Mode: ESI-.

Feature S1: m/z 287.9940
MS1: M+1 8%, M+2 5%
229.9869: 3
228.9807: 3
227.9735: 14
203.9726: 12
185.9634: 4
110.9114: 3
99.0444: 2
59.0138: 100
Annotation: Mass differences fit C2H4O2 to 227.9735. Formula: undetermined. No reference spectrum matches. Retention 374 s. CE 30.

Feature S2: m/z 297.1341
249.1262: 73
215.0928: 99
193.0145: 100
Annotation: Tentative composition C15H21O6-. A better scan would help confirm this. The spectrum may be mixed. Retention 376 s. CE 30.

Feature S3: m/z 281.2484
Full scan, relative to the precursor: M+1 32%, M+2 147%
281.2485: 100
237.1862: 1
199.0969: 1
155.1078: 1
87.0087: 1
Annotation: Tentative composition C18H33O2-. Retention 377 s. CE 30.

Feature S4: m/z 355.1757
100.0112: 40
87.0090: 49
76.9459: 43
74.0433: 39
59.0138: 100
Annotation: Tentative composition C18H27O7-. The spectrum may be mixed. Retention 376 s. CE 30.

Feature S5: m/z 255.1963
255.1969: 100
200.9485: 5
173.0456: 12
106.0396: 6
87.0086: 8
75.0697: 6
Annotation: Tentative composition C15H27O3-. The spectrum may be mixed. Retention 374 s. CE 30.

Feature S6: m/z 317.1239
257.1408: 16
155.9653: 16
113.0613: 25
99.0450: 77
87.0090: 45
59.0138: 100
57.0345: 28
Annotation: Tentative composition C14H21O8-. The spectrum may be mixed. Retention 372 s. CE 30.

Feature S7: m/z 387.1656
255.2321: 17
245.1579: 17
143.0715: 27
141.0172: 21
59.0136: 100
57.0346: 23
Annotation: Tentative composition C18H27O9-. The spectrum may be mixed. Retention 372 s. CE 30.

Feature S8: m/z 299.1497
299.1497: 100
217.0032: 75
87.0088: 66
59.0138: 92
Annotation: Tentative composition C15H23O6-. A better scan would help confirm this. The spectrum may be mixed. Retention 375 s. CE 30.

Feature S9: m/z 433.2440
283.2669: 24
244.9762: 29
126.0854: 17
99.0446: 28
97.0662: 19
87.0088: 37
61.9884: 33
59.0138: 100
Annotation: Tentative composition C21H37O9-. The spectrum may be mixed. Retention 373 s. CE 30.

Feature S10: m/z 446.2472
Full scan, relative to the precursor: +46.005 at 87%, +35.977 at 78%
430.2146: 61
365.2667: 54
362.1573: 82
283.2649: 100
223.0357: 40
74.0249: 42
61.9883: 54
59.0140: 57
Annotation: Tentative composition C22H37O9-. The selected precursor is its M+1 isotope peak. Retention 372 s. CE 30.

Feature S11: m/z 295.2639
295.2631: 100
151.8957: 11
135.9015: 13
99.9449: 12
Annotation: Tentative composition C19H35O2-. Possibly formed in the source. Retention 374 s. CE 30.

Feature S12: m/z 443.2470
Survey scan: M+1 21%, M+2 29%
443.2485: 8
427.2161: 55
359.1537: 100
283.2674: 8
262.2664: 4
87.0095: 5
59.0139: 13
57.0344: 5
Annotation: Candidate ion formulas, none certain: C23H39O6S- (score 0.18, explains 83%); C26H36ClN2O2- (score 0.16, explains 83%). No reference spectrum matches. Retention 373 s. CE 30.

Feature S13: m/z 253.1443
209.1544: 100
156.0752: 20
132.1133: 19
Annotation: Mass differences fit CO2 to 209.1544. Ion C14H21O4-, likely [M-H]- of C14H22O4; structure open. The spectrum may be mixed. Retention 374 s. CE 30.
Structure candidates for C14H22O4 [M-H]-, most likely first: C=C1C(=O)OC(CCCCCCCC)C1C(=O)O, p=0.26 | 4-methyl-2-octyl-5-oxo-2H-furan-3-carboxylic acid, CCCCCCCCC1OC(=O)C(C)=C1C(=O)O, p=0.03 | not listed, p=0.71

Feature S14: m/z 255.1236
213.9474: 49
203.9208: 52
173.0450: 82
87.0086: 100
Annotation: Tentative composition C13H19O5-. The spectrum may be mixed. Retention 376 s. CE 30.

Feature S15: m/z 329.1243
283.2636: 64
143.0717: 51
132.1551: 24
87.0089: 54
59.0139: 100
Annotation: Tentative composition C15H21O8-. A better scan would help confirm this. The spectrum may be mixed. Retention 376 s. CE 30.

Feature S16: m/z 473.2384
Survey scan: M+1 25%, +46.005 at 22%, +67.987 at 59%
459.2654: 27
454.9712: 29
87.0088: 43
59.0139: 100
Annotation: Tentative composition C23H37O10-. Retention 373 s. CE 30.

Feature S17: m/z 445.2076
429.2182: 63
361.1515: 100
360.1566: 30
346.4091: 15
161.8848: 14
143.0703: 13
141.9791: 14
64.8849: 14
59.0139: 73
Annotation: Tentative composition C21H33O10-. A better scan would help confirm this. The spectrum may be mixed. Retention 373 s. CE 30.

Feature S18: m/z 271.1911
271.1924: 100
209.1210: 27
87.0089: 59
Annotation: Tentative composition C15H27O4-. A better scan would help confirm this. The spectrum may be mixed. Retention 374 s. CE 30.

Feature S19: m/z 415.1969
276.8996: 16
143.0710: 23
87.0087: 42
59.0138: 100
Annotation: Tentative composition C20H31O9-. The spectrum may be mixed. Retention 372 s. CE 30.

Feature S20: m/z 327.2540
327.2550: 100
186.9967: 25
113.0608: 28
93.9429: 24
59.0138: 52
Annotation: Ion formula C19H35O4-; adduct and structure open. A better scan would help confirm this. The spectrum may be mixed. Retention 374 s. CE 30.

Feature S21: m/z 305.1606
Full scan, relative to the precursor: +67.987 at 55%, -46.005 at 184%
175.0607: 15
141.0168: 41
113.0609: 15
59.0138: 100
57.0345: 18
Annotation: Tentative composition C14H25O7-. A better scan would help confirm this. Retention 375 s. CE 30.

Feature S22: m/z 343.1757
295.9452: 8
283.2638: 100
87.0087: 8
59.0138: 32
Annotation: Tentative composition C17H27O7-. A better scan would help confirm this. Much of the strong signal is not assigned to this ion. The spectrum may be mixed. Retention 372 s. CE 30.

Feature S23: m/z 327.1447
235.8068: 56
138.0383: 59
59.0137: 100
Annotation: Tentative composition C16H23O7-. A better scan would help confirm this. The spectrum may be mixed. Retention 373 s. CE 30.

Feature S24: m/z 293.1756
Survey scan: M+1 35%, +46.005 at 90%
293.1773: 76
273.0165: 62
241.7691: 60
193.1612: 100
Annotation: Tentative composition C17H25O4-. Retention 373 s. CE 30.

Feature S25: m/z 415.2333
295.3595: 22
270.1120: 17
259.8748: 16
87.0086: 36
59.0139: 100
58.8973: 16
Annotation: Tentative composition C21H35O8-. The spectrum may be mixed. Retention 375 s. CE 30.

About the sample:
Sample origin: Caenorhabditis elegans
Mass spectrometer: Thermo Orbitrap ID-X Tribrid
Sample metadata: medium: NGM plates with OP50, 51 mM NaCl; time: day 1 adult; method: negative mode lipidomics, C18; material: whole worms (day 1 adults); genotype: osm-8(dr170) mutant; sample source: C.Elegans tissue
Data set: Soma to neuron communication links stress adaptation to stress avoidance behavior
